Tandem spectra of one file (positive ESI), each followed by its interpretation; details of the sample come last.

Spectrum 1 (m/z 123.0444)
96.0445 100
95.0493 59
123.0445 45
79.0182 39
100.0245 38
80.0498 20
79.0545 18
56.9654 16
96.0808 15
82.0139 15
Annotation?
Composition C7H7O2+; not identified further. May be an in-source fragment. RT = 0.4 min

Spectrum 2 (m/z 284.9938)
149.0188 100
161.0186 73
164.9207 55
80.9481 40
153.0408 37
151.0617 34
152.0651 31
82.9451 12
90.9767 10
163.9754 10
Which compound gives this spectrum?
Formula: undetermined. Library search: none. RT = 0.4 min

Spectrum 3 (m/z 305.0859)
173.0438 100 C6H6N4NaO+ (C5H8O4 lost)
159.0279 23 C5H4N4NaO+ (C6H10O4 lost)
164.9210 11
305.0858 11 C11H14N4NaO5+ precursor
80.9482 6
174.0472 6
210.0507 5 C8H8N3O4+ (C3H6NNaO lost)
90.9769 4
120.0812 4 C8H10N+ (C3H4N3NaO5 lost)
Best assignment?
C11H14N4NaO5+; most likely C11H14N4O5 as [M+Na]+. No structure assigned. Confidence 0.85. RT = 0.5 min.
Candidates for C11H14N4O5 [M+Na]+, with the chance of each: 0.07 1-Methylinosine, Cn1cnc2c(ncn2C2OC(CO)C(O)C2O)c1=O; 0.03 6-O-methylinosine, COc1ncnc2c1ncn2C1OC(CO)C(O)C1O; 0.90 other

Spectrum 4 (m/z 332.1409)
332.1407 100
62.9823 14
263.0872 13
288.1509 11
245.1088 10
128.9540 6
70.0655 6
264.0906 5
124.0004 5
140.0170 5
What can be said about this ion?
C17H19FN3O3+; most likely C17H18FN3O3 as [M+H]+. No structure assigned. RT = 2.6 min

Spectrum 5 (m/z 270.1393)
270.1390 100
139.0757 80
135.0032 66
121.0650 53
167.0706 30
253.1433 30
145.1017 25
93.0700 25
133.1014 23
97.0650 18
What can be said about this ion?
By mass alone: 145.1017 C11H13+. Formula: undetermined. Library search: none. RT = 3.4 min

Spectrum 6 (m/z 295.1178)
90.9767 100
221.0811 60 C12H13O4+ (C3H6O2 lost)
158.9642 42
193.0867 40 C11H13O3+ (C4H6O3 lost)
253.1072 26 C13H17O5+ (C2H2O lost)
89.0598 21 C4H9O2+
101.0963 14 C6H13O+ (C9H6O5 lost)
59.0496 11 C3H7O+
159.1381 11
55.0547 10 C4H7+
Identity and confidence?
Best ion formula, uncertain: C15H19O6+. Another ion of the same compound would help confirm this. Confidence 0.77. RT = 3.7 min

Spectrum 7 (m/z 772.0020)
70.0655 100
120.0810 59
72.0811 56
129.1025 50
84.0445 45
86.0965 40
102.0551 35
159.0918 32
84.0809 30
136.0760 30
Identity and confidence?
By mass alone: 159.0918 C10H11N2+, 136.0760 C8H10NO+, 129.1025 C6H13N2O+, 120.0810 C8H10N+, 102.0551 C4H8NO2+, 86.0965 C5H12N+, 84.0809 C5H10N+, 84.0445 C4H6NO+, 72.0811 C4H10N+, 70.0655 C4H8N+. Often a marker: 159.0918 (tryptophan immonium), 136.0760 (tyrosine immonium), 120.0810 (phenylalanine immonium); isomers are possible. Formula: undetermined. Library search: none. RT = 3.8 min

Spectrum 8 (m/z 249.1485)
124.0873 100
149.0599 90 C9H9O2+ (C6H12O lost)
125.0905 86
175.0757 85 C11H11O2+ (C4H10O lost)
135.0806 71 C9H11O+ (C6H10O2 lost)
175.1121 56 C12H15O+ (C3H6O2 lost)
93.0699 53 C7H9+ (C8H12O3 lost)
107.0858 50 C8H11+ (C7H10O3 lost)
121.1015 44 C9H13+ (C6H8O3 lost)
233.1535 44
Best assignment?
C15H21O3+; most likely C15H20O3 as [M+H]+. No structure assigned. Confidence 0.91. RT = 4.3 min

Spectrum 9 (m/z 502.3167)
133.1016 100 C10H13+
97.1013 43 C7H13+
299.2582 41 C18H35O3+
485.3111 40
69.0702 39 C5H9+
189.1126 37 C9H17O4+
109.1013 31 C8H13+
95.0856 29 C7H11+
171.1019 29 C9H15O3+
125.0964 28 C8H13O+
What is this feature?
Likely CCCc1ccc(C2OC(C(O)CO)C3OC(c4ccc(CCC)cc4)OC(CCC)C3O2)cc1 (C29H40O6, [M+NH4]+). This scan alone may not settle the call. Confidence 0.75. RT = 6.2 min.
Candidates for C29H40O6 [M+NH4]+, with the chance of each: 0.75 CCCc1ccc(C2OC(C(O)CO)C3OC(c4ccc(CCC)cc4)OC(CCC)C3O2)cc1; 0.25 other

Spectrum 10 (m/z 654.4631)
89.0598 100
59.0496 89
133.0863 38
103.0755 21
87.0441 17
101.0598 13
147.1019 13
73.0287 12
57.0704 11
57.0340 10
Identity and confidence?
By mass alone: 147.1019 C7H15O3+, 133.0863 C6H13O3+, 103.0755 C5H11O2+, 101.0598 C5H9O2+, 89.0598 C4H9O2+, 87.0441 C4H7O2+, 73.0287 C3H5O2+, 59.0496 C3H7O+, 57.0704 C4H9+, 57.0340 C3H5O+. Often a marker: 133.0863 (polyethylene glycol unit), 89.0598 (polyethylene glycol unit); isomers are possible. Formula candidates: C33H70NO7P2+ 0.15. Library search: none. RT = 7.2 min

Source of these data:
Organism or sample type: Homo sapiens
MS platform: Q Exactive
Study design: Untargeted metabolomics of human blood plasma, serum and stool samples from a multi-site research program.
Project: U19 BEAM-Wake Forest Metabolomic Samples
